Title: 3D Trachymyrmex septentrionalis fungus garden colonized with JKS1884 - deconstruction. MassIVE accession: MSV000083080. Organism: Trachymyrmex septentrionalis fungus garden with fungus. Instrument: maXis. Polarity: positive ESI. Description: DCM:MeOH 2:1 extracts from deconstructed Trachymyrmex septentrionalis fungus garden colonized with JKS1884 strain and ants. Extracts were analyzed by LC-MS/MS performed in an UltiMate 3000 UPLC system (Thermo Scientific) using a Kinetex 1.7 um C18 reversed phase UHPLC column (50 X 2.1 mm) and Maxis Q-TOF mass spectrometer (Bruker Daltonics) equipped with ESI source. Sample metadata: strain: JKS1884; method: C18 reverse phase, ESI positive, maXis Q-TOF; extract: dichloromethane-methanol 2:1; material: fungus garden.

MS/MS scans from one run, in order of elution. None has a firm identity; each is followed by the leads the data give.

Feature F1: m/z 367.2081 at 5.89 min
[95.089,0.11] [107.012,0.28] [109.029,0.08][C6H5O2+] [119.050,0.08][C8H7O+] [143.085,0.18] [145.104,0.13] [162.073,0.07] [179.100,0.10]
[191.105,0.16][C10H16NaO2+] [195.097,0.14] [196.108,0.08] [202.103,0.10] [221.116,1.00][C11H18NaO3+] [222.120,0.11] [233.111,0.15] [249.110,0.09][C12H18NaO4+]
[279.120,0.19][C13H20NaO5+] [283.262,0.07]
Ion formula probably C18H32NaO6+.

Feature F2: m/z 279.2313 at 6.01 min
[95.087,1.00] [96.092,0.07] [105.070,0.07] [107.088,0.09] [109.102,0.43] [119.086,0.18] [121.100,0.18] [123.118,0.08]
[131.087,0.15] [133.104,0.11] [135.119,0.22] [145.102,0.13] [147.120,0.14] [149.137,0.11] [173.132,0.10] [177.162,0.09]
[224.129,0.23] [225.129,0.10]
Ion formula C18H31O2+; adduct and structure open. This scan alone may not settle the call. Some main peaks are unassigned, so the spectrum may be mixed.

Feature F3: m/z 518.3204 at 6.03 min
[104.109,0.40] [105.113,0.08] [139.108,0.08] [146.983,0.31][C2H5NaO4P+] [149.134,0.16] [174.152,0.09] [184.077,0.16] [243.135,0.10]
[313.272,0.48] [317.191,0.08] [354.188,0.11] [433.288,0.12] [457.087,0.16] [459.247,1.00][C21H41NaO7P+] [460.257,0.11] [467.257,0.09]
[475.271,0.08] [518.315,0.12]
Tentatively the lipid LPC 16:0 (C24H50NO7P, [M+Na]+).

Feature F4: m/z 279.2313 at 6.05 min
[95.087,1.00] [96.092,0.14] [105.070,0.09][C8H9+] [107.087,0.23][C8H11+] [109.102,0.45][C8H13+] [119.086,0.09][C9H11+] [121.102,0.17][C9H13+] [123.117,0.12][C9H15+]
[131.085,0.18][C10H11+] [133.104,0.08] [135.117,0.22][C10H15+] [145.102,0.15][C11H13+] [147.119,0.07] [149.100,0.08] [149.133,0.08][C11H17+] [159.118,0.11]
[173.132,0.10] [177.128,0.07][C12H17O+]
Ion formula C18H31O2+; adduct and structure open.

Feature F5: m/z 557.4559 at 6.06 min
[95.087,0.07] [105.071,0.07] [119.087,0.13] [133.102,0.09][C10H13+] [145.101,0.09][C11H13+] [147.116,0.07] [161.133,0.11][C12H17+] [175.150,0.16]
[187.148,0.10][C14H19+] [189.164,0.11][C14H21+] [197.133,0.07][C15H17+] [279.235,0.07] [291.228,0.07] [303.232,0.10][C20H31O2+] [317.247,0.09][C21H33O2+] [521.431,0.07]
[539.444,0.09][C36H59O3+] [557.454,1.00][precursor]
Ion formula probably C36H61O4+.

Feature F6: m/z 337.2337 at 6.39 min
[105.074,0.06] [107.087,0.05] [117.070,0.04][C9H9+] [118.076,0.05] [145.101,0.04][C11H13+] [149.089,0.05] [153.021,0.05] [168.140,0.07]
[192.098,0.04] [208.168,0.05] [223.139,0.08] [235.131,1.00][C12H20NaO3+] [236.103,0.05] [236.135,0.16] [275.114,0.06] [278.245,0.06]
[296.260,0.34] [297.268,0.07]
Tentatively Dibutyl sebacate, CCCCOC(=O)CCCCCCCCC(=O)OCCCC (C18H34O4, [M+Na]+).
Structure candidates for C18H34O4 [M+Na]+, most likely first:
Dibutyl sebacate, CCCCOC(=O)CCCCCCCCC(=O)OCCCC: 0.58
something else: 0.42

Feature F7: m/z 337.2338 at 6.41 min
[95.085,0.05][C7H11+] [123.116,0.08][C9H15+] [145.050,0.05][C6H9O4+] [147.119,0.05] [168.140,0.05] [182.148,0.06] [207.095,0.05] [235.130,1.00][C12H20NaO3+]
[236.137,0.10] [265.157,0.04] [278.246,0.21] [296.261,0.18]
Tentatively Dibutyl sebacate, CCCCOC(=O)CCCCCCCCC(=O)OCCCC (C18H34O4, [M+Na]+).
Structure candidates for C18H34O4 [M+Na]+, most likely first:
Dibutyl sebacate, CCCCOC(=O)CCCCCCCCC(=O)OCCCC: 0.58
Octadecanedioic acid, O=C(O)CCCCCCCCCCCCCCCCC(=O)O: 0.04
something else: 0.38

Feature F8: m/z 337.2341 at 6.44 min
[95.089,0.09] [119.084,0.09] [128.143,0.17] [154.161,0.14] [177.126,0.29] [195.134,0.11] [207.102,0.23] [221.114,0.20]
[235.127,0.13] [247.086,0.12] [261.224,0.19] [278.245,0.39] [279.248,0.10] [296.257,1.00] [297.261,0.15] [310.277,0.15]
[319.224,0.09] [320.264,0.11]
Ion formula probably C18H34NaO4+. This scan alone may not settle the call. Some main peaks are unassigned, so the spectrum may be mixed.

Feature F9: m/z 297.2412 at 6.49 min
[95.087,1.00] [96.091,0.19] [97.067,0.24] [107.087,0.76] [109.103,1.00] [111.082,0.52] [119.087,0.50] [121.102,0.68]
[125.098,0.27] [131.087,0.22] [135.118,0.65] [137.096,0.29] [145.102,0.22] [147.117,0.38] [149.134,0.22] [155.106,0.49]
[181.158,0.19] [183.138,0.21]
Ion formula C18H33O3+; adduct and structure open.

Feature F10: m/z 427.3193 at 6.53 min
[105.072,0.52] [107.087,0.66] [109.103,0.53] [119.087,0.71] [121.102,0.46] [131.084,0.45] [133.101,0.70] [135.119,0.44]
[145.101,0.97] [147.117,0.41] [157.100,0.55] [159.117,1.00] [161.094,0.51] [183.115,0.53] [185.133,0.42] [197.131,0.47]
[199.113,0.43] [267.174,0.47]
Ion formula probably C28H43O3+.

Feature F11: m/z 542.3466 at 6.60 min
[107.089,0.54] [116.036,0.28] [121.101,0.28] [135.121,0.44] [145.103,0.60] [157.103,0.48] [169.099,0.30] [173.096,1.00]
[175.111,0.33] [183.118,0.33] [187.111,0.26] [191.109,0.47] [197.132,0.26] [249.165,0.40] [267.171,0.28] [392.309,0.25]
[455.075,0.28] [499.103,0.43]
Ion formula probably C32H48NO6+. This scan alone may not settle the call. Some main peaks are unassigned, so the spectrum may be mixed.

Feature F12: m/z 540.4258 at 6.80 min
[102.093,0.10] [123.118,0.13][C9H15+] [283.263,0.48][C18H35O2+] [284.264,0.12] [340.320,1.00][C21H42NO2+] [341.323,0.23] [366.334,0.06] [537.614,0.09]
[540.423,0.12][precursor]
C31H58NO6+; most likely C31H57NO6 as [M+H]+. No structure assigned.
Structure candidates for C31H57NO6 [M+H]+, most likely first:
CCCCCCCCCCCCCCCC(=O)OCCN1C(C)(C)CC(OC(=O)CCC(=O)O)CC1(C)C (in silico): 0.23
something else: 0.77

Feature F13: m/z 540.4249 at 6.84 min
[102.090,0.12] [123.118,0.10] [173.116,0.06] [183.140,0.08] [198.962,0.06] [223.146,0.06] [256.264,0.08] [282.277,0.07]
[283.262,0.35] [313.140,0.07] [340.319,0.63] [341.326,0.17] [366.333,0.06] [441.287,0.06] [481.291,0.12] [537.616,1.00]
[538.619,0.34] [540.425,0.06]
Ion formula C31H58NO6+; adduct and structure open. This scan alone may not settle the call. Some main peaks are unassigned, so the spectrum may be mixed.

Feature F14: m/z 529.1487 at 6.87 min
[397.106,0.05][C25H17O5+] [413.101,0.43][C25H17O6+] [414.105,0.12] [415.111,0.04] [423.086,0.05][C26H15O6+] [439.116,0.10][C27H19O6+] [440.119,0.04] [441.096,0.18][C26H17O7+]
[442.099,0.05] [457.128,0.83][C27H21O7+] [458.130,0.23] [467.114,0.12][C28H19O7+] [468.116,0.04] [483.108,0.09][C28H19O8+] [485.123,1.00][C28H21O8+] [486.126,0.33]
[487.130,0.05] [529.149,0.78][precursor]
C30H25O9+; most likely C30H24O9 as [M+H]+. No structure assigned. This scan alone may not settle the call.
Structure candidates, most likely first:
Chrysoaphin-sl-1, CC1OC(C)C2OC3=CC(=O)c4c(O)c5c6c7c8c9c(c(O)c1c2c9c3c47)C(=O)CC8(O)OC6C(C)OC5C as [M+H]+: 0.21
xanthoaphin, CC1OC(C)C2OC3(O)CC(=O)c4c(O)c5c6c7c8c9c(c(O)c1c2c9c3c47)C(=O)CC8(O)OC6C(C)OC5C as [M+H-H2O]+: 0.10
something else: 0.69

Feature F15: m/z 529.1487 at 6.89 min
[397.103,0.04] [413.101,0.38][C25H17O6+] [414.104,0.11] [415.114,0.05] [423.086,0.05][C26H15O6+] [439.117,0.13][C27H19O6+] [440.118,0.05] [441.096,0.15][C26H17O7+]
[442.103,0.06] [457.128,1.00][C27H21O7+] [458.130,0.30] [467.112,0.13][C28H19O7+] [468.116,0.05] [485.123,0.85][C28H21O8+] [486.127,0.26] [487.127,0.05]
[529.148,0.58][precursor]
C30H25O9+; most likely C30H24O9 as [M+H]+. No structure assigned. This scan alone may not settle the call.
Structure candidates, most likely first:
Chrysoaphin-sl-1, CC1OC(C)C2OC3=CC(=O)c4c(O)c5c6c7c8c9c(c(O)c1c2c9c3c47)C(=O)CC8(O)OC6C(C)OC5C as [M+H]+: 0.21
xanthoaphin, CC1OC(C)C2OC3(O)CC(=O)c4c(O)c5c6c7c8c9c(c(O)c1c2c9c3c47)C(=O)CC8(O)OC6C(C)OC5C as [M+H-H2O]+: 0.10
something else: 0.69

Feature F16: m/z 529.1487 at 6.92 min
[397.107,0.07][C25H17O5+] [413.101,0.47][C25H17O6+] [414.104,0.14] [415.116,0.05] [423.087,0.06][C26H15O6+] [439.118,0.12][C27H19O6+] [441.099,0.18][C26H17O7+] [442.104,0.04]
[457.127,1.00][C27H21O7+] [458.132,0.26] [467.111,0.13][C28H19O7+] [485.123,0.87][C28H21O8+] [486.126,0.25] [487.131,0.06] [529.147,0.48][precursor]
Ion formula probably C30H25O9+. This scan alone may not settle the call.
Structure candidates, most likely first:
Chrysoaphin-sl-1, CC1OC(C)C2OC3=CC(=O)c4c(O)c5c6c7c8c9c(c(O)c1c2c9c3c47)C(=O)CC8(O)OC6C(C)OC5C as [M+H]+: 0.16
xanthoaphin, CC1OC(C)C2OC3(O)CC(=O)c4c(O)c5c6c7c8c9c(c(O)c1c2c9c3c47)C(=O)CC8(O)OC6C(C)OC5C as [M+H-H2O]+: 0.08
something else: 0.76

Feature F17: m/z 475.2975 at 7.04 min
[147.116,0.05] [251.046,1.00][C12H12O4P+] [252.050,0.13] [307.108,0.87] [308.111,0.17] [363.171,0.57][C20H28O4P+] [364.176,0.16] [419.232,0.05]
C28H44O4P+; most likely C28H43O4P as [M+H]+. No structure assigned.
Structure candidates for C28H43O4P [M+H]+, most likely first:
bis(2,4-ditert-butylphenyl) hydrogen phosphate, CC(C)(C)c1ccc(OP(=O)(O)Oc2ccc(C(C)(C)C)cc2C(C)(C)C)c(C(C)(C)C)c1: 0.30
bis(2,6-ditert-butylphenyl) hydrogen phosphate, CC(C)(C)c1cccc(C(C)(C)C)c1OP(=O)(O)Oc1c(C(C)(C)C)cccc1C(C)(C)C: 0.07
CC(C)(C)CC(C)(C)c1ccc(OP(=O)(O)Oc2ccc(C(C)(C)CC(C)(C)C)cc2)cc1: 0.04
bis(3,5-ditert-butylphenyl) hydrogen phosphate, CC(C)(C)c1cc(OP(=O)(O)Oc2cc(C(C)(C)C)cc(C(C)(C)C)c2)cc(C(C)(C)C)c1: 0.03
something else: 0.56

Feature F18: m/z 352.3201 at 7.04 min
[95.084,0.04] [149.126,0.05] [210.183,0.07] [296.331,1.00][C20H42N+] [297.336,0.06]
Ion formula probably C22H42NO2+.

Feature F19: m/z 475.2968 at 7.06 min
[251.047,1.00][C12H12O4P+] [252.051,0.13] [307.108,0.84][C16H20O4P+] [308.111,0.18] [363.172,0.59][C20H28O4P+] [364.172,0.08]
C28H44O4P+; most likely C28H43O4P as [M+H]+. No structure assigned.
Structure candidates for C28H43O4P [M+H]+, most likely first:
bis(2,4-ditert-butylphenyl) hydrogen phosphate, CC(C)(C)c1ccc(OP(=O)(O)Oc2ccc(C(C)(C)C)cc2C(C)(C)C)c(C(C)(C)C)c1: 0.30
bis(2,6-ditert-butylphenyl) hydrogen phosphate, CC(C)(C)c1cccc(C(C)(C)C)c1OP(=O)(O)Oc1c(C(C)(C)C)cccc1C(C)(C)C: 0.07
CC(C)(C)CC(C)(C)c1ccc(OP(=O)(O)Oc2ccc(C(C)(C)CC(C)(C)C)cc2)cc1: 0.04
bis(3,5-ditert-butylphenyl) hydrogen phosphate, CC(C)(C)c1cc(OP(=O)(O)Oc2cc(C(C)(C)C)cc(C(C)(C)C)c2)cc(C(C)(C)C)c1: 0.03
something else: 0.56

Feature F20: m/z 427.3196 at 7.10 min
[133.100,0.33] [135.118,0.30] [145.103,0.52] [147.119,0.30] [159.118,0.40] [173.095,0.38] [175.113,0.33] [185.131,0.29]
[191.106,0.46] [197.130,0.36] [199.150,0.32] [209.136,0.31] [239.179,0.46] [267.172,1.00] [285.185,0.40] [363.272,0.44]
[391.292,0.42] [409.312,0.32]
Ion formula C28H43O3+; adduct and structure open. This scan alone may not settle the call.

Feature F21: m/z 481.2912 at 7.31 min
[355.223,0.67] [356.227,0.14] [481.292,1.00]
Ion formula probably C28H42NaO5+. This scan alone may not settle the call.

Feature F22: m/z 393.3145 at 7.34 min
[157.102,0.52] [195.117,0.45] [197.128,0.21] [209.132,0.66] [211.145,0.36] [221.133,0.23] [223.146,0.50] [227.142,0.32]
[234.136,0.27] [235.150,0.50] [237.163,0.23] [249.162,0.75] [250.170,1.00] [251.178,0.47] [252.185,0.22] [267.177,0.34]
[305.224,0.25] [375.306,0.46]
Ion formula probably C28H41O+. This ion alone may not settle the call.

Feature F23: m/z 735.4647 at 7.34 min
[303.156,0.20][C16H24NaO4+] [333.204,0.30][C18H30NaO4+] [335.148,0.20][C16H24NaO6+] [335.218,0.35] [391.244,0.37] [447.238,0.20][C23H36NaO7+] [463.265,0.49][C24H40NaO7+] [474.382,0.28]
[475.268,0.21][C25H40NaO7+] [487.266,0.87][C26H40NaO7+] [488.272,0.18] [501.281,0.39][C27H42NaO7+] [557.344,0.22][C31H50NaO7+] [563.358,0.32] [575.358,0.51][C31H52NaO8+] [613.370,0.32]
[647.378,1.00][C34H56NaO10+] [648.375,0.35]
Ion formula probably C39H68NaO11+.

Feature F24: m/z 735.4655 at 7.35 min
[263.124,0.20] [317.207,0.17] [335.220,0.36][C18H32NaO4+] [391.246,0.25][C21H36NaO5+] [463.269,0.30] [475.268,0.19][C25H40NaO7+] [485.289,0.22][C27H42NaO6+] [487.268,1.00][C26H40NaO7+]
[488.269,0.34] [501.283,0.34][C27H42NaO7+] [557.341,0.19] [563.355,0.17][C30H52NaO8+] [573.376,0.17][C32H54NaO7+] [575.358,0.51][C31H52NaO8+] [576.359,0.20] [613.363,0.25]
[647.374,0.80][C34H56NaO10+] [648.380,0.31]
Ion formula probably C39H68NaO11+.

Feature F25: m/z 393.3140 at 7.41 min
[95.087,0.08] [157.102,0.19][C12H13+] [183.123,0.09] [195.118,0.11][C15H15+] [197.136,0.11] [207.119,0.13] [209.133,0.18][C16H17+] [221.136,0.12]
[223.145,0.16] [225.161,0.20] [235.148,0.28][C18H19+] [249.164,0.70][C19H21+] [250.172,0.50][C19H22+•] [251.178,0.18] [252.178,0.09] [263.163,0.09]
[375.304,1.00][C28H39+] [376.307,0.22]
Ion formula probably C28H41O+.
